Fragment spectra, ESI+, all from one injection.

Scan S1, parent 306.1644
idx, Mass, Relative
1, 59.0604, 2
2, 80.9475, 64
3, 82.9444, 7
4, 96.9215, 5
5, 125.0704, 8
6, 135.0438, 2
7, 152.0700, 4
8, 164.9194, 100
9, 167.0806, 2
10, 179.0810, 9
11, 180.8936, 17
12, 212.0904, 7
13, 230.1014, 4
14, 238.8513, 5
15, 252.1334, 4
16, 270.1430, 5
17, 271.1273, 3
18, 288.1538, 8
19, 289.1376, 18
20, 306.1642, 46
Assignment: Precursor loses NH3 to 289.1376. Small ions: 125.0704 C6H9N2O+. Eluted at 37 s.

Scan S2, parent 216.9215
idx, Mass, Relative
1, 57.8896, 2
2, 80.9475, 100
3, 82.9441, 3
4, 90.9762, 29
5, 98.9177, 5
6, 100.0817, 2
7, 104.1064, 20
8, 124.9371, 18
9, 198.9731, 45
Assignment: Likely inorganic or metal-containing ion. Eluted at 38 s.

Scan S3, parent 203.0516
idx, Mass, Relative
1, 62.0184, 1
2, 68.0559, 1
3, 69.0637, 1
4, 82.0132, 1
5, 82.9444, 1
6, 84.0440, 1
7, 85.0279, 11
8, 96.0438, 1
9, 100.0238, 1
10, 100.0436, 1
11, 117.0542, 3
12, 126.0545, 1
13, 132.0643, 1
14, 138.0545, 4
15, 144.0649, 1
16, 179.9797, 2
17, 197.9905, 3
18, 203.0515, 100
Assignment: Tentative composition C6H12NaO6+. The call may need more than this one scan. Eluted at 39 s.

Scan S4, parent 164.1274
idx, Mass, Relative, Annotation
1, 56.0495, 2, C3H6N+
2, 58.0651, 4, C3H8N+
3, 59.0491, 3, C3H7O+
4, 60.0443, 9, C2H6NO+
5, 61.0284, 5, C2H5O2+
6, 62.0283, 4, 
7, 63.0260, 7, 
8, 69.0332, 5, C4H5O+ (loss of C3H13NO2)
9, 71.0125, 2, C3H3O2+ (loss of C4H15NO)
10, 72.0440, 24, C3H6NO+ (loss of C4H12O2)
11, 74.0597, 7, C3H8NO+ (loss of C4H10O2)
12, 83.0488, 2, C5H7O+ (loss of C2H11NO2)
13, 84.0440, 17, C4H6NO+ (loss of C3H12O2)
14, 85.0280, 11, C4H5O2+ (loss of C3H13NO)
15, 86.0595, 10, C4H8NO+ (loss of C3H10O2)
16, 87.0436, 3, C4H7O2+ (loss of C3H11NO)
17, 90.0546, 3, C3H8NO2+ (loss of C4H10O)
18, 96.0438, 6, 
19, 97.0280, 4, 
20, 99.0436, 2, 
21, 100.0752, 4, C5H10NO+ (loss of C2H8O2)
22, 101.0593, 3, C5H9O2+ (loss of C2H9NO)
23, 102.0540, 6, C4H8NO2+ (loss of C3H10O)
24, 102.0908, 9, C5H12NO+ (loss of C2H6O2)
25, 103.0384, 6, 
26, 103.0556, 3, 
27, 104.0701, 20, C4H10NO2+ (loss of C3H8O)
28, 114.0544, 9, 
29, 118.0491, 2, 
30, 118.0856, 2, C5H12NO2+ (loss of C2H6O)
31, 120.1013, 14, C5H14NO2+ (loss of C2H4O)
32, 128.0699, 7, 
33, 132.0649, 28, 
34, 136.0750, 3, 
35, 146.0805, 32, 
36, 164.1274, 100, C7H18NO3+ (precursor)
Assignment: Ion C7H18NO3+, likely [M]+ of C7H18NO3; structure open. Eluted at 39 s.
Possible structures for C7H18NO3 [M]+ (probability): tris(2-hydroxyethyl)-methylazanium, C[N+](CCO)(CCO)CCO 0.22 | other 0.78

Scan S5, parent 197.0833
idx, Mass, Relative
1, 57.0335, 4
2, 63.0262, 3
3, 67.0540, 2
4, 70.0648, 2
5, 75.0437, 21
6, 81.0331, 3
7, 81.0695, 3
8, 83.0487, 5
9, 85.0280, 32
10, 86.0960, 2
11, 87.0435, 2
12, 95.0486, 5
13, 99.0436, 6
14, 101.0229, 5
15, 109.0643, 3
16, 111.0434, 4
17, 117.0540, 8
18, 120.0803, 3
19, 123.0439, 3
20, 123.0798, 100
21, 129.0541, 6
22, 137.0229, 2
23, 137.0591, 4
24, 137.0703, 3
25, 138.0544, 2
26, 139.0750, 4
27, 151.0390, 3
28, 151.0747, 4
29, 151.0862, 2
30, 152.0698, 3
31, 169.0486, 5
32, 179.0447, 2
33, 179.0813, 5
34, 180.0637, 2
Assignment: Composition C7H17O4S+; not identified further. This ion alone may not settle the call. Much of the strong signal is not assigned to this ion. Eluted at 39 s.

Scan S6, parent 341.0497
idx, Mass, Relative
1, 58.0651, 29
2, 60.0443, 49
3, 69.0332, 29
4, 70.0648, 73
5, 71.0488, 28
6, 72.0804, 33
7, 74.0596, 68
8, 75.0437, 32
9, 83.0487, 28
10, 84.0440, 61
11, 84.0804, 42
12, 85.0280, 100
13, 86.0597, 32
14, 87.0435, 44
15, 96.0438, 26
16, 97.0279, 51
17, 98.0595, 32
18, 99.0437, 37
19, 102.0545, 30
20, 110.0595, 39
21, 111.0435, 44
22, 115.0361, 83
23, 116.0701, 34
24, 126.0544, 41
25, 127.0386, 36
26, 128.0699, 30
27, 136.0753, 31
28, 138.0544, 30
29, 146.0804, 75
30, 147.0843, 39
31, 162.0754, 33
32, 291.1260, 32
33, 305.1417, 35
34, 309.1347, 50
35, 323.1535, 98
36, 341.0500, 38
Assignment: Small ions: 162.0754 C6H12NO4+, 138.0544 C7H8NO2+, 136.0753 C8H10NO+, 128.0699 C6H10NO2+, 127.0386 C6H7O3+, 126.0544 C6H8NO2+, 116.0701 C5H10NO2+, 111.0435 C6H7O2+, 110.0595 C6H8NO+, 102.0545 C4H8NO2+, 99.0437 C5H7O2+, 98.0595 C5H8NO+, 97.0279 C5H5O2+, 96.0438 C5H6NO+, 87.0435 C4H7O2+, 86.0597 C4H8NO+, 85.0280 C4H5O2+, 84.0804 C5H10N+, 84.0440 C4H6NO+, 83.0487 C5H7O+, 75.0437 C3H7O2+, 74.0596 C3H8NO+, 72.0804 C4H10N+, 71.0488 C4H7O+, 70.0648 C4H8N+, 69.0332 C4H5O+, 60.0443 C2H6NO+, 58.0651 C3H8N+. Commonly read as 136.0753 (tyrosine immonium), 84.0804 (lysine or pipecolate immonium), 84.0440 (glutamate or glutamine fragment), though other structures fit. Eluted at 40 s.

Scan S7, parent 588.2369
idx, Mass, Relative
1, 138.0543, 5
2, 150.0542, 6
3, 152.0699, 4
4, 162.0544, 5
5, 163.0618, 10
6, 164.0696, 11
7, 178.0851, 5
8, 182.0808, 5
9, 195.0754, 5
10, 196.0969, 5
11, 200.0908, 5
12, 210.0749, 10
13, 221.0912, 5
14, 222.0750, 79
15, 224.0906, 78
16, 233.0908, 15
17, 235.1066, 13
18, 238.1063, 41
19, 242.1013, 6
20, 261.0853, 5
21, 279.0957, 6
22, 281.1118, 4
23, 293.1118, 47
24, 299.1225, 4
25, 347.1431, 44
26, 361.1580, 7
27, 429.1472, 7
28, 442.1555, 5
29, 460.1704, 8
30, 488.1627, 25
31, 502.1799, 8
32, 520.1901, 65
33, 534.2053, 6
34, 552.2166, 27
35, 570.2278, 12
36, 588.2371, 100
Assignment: Precursor loses 2 H2O to 552.2166. Small ions: 152.0699 C8H10NO2+, 138.0543 C7H8NO2+. Candidate ion formulas, none certain: C25H38N3O13+ (score 0.30, explains 100%). Eluted at 44 s.

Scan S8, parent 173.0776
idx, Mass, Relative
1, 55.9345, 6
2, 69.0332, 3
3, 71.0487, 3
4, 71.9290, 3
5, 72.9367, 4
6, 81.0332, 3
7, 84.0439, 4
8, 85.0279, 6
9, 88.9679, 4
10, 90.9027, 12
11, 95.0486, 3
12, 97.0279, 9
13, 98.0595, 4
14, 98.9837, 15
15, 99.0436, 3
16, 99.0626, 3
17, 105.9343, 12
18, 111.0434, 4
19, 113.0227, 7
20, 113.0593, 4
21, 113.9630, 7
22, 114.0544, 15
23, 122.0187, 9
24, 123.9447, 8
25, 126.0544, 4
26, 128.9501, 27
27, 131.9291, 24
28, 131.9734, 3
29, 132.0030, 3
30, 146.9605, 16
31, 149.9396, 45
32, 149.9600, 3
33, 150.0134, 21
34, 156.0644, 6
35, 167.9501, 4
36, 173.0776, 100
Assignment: Tentative composition C6H14NaO4+. Much of the strong signal is not assigned to this ion. Eluted at 45 s.

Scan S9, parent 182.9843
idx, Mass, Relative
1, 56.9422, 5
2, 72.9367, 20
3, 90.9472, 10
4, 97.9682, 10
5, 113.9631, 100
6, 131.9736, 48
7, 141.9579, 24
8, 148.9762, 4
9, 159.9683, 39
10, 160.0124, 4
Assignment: Likely inorganic or metal-containing ion. Eluted at 45 s.

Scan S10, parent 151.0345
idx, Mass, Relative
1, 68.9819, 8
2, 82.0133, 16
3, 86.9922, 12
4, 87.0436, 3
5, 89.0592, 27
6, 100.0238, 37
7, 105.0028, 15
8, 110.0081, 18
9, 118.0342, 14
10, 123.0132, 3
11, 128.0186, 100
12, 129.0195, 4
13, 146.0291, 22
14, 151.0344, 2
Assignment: Likely magnesium adduct ion: MgC5H7N2O2+. A better scan would help confirm this. Eluted at 46 s.

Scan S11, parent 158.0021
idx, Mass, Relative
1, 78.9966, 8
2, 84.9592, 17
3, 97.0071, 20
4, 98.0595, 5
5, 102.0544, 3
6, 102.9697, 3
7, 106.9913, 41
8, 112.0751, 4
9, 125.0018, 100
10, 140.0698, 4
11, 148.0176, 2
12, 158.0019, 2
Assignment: Likely calcium adduct ion: CaC6H4N3+. Eluted at 46 s.

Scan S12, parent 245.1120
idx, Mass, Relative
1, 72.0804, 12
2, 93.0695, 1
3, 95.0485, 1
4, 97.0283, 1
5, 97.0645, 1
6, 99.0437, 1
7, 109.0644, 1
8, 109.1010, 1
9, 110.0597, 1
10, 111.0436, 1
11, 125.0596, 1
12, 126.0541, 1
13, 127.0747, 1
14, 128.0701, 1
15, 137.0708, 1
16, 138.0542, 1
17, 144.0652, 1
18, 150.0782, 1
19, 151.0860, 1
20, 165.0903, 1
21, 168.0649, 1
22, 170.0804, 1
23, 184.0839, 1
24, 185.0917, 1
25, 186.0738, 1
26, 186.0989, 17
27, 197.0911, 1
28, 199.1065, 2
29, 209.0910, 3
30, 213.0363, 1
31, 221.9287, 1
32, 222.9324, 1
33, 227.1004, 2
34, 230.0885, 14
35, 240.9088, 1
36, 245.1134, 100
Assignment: Precursor loses H2O to 227.1004, 2 H2O to 209.0910, CH2O2 to 199.1065. Small ions: 170.0804 C8H12NO3+, 138.0542 C7H8NO2+, 127.0747 C7H11O2+, 126.0541 C6H8NO2+, 111.0436 C6H7O2+, 95.0485 C6H7O+, 72.0804 C4H10N+. Eluted at 47 s.

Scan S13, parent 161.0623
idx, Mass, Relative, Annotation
1, 61.0106, 21, C2H5S+
2, 71.0488, 29, C4H7O+ (loss of C3H6OS)
3, 84.0439, 5, 
4, 84.9592, 5, 
5, 99.0435, 100, C5H7O2+ (loss of C2H6S)
6, 101.9494, 4, 
7, 102.0545, 5, 
8, 116.0699, 3, 
9, 119.9599, 2, 
10, 137.9888, 3, 
11, 138.0335, 11, 
12, 144.0648, 4, 
13, 161.0620, 95, C7H13O2S+ (precursor)
Assignment: Tentative composition C7H13O2S+. A better scan would help confirm this. Eluted at 47 s.

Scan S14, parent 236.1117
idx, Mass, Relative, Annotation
1, 58.0651, 3, 
2, 60.0443, 9, C2H6NO+
3, 60.0807, 3, 
4, 84.0439, 24, C4H6NO+
5, 84.9592, 4, 
6, 87.0437, 4, 
7, 90.0546, 3, 
8, 96.0438, 10, C5H6NO+
9, 97.0279, 9, C5H5O2+
10, 98.0595, 13, C5H8NO+
11, 100.1116, 3, 
12, 101.0228, 4, C4H5O3+
13, 111.0435, 4, 
14, 113.9630, 4, 
15, 115.0381, 3, 
16, 116.0700, 4, 
17, 126.0543, 82, C6H8NO2+
18, 127.0383, 4, C6H7O3+
19, 138.0543, 100, C7H8NO2+ (loss of C2H10O4)
20, 140.0699, 5, C7H10NO2+ (loss of C2H8O4)
21, 141.0540, 4, 
22, 144.0648, 42, C6H10NO3+ (loss of C3H8O3)
23, 158.0804, 7, C7H12NO3+ (loss of C2H6O3)
24, 159.0644, 7, C7H11O4+ (loss of C2H7NO2)
25, 168.0646, 29, C8H10NO3+ (loss of CH8O3)
26, 172.9418, 4, 
27, 182.0802, 4, C9H12NO3+ (loss of 3 H2O)
28, 186.0752, 31, C8H12NO4+ (loss of CH6O2)
29, 195.9579, 3, 
30, 200.0905, 6, C9H14NO4+ (loss of 2 H2O)
31, 201.0747, 4, C9H13O5+ (loss of H2O + NH3)
32, 204.0855, 25, C8H14NO5+ (loss of CH4O)
33, 212.9401, 5, 
34, 213.9680, 4, 
35, 218.1004, 6, C9H16NO5+ (loss of H2O)
36, 230.9528, 4, 
Assignment: [M+H]+ of C9H17NO6; probably Methyl 2-acetamido-2-deoxy-glucopyranoside, COC1OC(CO)C(O)C(O)C1NC(C)=O or a near isomer. Class: Organooxygen compounds. Eluted at 48 s.

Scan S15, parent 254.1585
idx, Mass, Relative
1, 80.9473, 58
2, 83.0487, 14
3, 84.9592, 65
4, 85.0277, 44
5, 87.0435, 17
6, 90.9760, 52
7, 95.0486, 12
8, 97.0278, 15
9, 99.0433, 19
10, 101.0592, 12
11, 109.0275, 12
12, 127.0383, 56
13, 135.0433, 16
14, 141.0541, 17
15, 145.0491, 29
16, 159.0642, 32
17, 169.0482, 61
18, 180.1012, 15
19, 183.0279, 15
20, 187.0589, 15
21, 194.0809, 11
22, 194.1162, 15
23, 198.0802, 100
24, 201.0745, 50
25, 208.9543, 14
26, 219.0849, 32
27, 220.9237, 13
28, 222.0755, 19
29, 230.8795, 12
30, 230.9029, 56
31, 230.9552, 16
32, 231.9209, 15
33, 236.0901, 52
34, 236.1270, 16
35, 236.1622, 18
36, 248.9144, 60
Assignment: Tentative composition C10H24NO6+. The call may need more than this one scan. Eluted at 48 s.

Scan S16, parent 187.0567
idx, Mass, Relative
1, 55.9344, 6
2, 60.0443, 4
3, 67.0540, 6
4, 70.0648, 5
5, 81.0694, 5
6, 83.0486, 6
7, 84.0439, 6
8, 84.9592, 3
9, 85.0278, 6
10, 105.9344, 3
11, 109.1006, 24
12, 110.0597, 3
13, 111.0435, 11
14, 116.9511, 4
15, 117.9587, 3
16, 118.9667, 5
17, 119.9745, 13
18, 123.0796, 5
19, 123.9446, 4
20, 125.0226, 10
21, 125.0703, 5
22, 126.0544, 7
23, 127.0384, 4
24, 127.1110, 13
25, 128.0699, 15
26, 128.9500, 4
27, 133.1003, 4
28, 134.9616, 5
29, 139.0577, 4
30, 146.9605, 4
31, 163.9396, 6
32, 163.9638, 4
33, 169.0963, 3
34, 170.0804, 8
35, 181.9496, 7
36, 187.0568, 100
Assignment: Small ions: 110.0597 C6H8NO+, 84.0439 C4H6NO+. Commonly read as 84.0439 (glutamate or glutamine fragment), though other structures fit. Eluted at 49 s.

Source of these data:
Listed for the study as a whole: environmental samples, Synechococcus
Instrument: Q Exactive Plus
Preparation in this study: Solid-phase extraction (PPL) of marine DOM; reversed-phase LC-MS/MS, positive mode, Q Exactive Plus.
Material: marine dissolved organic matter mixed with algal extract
Method: positive mode MS2, Q Exactive Plus
Title: DOM Inter-Laboratory-LCMS-2021-Lab030
Accession: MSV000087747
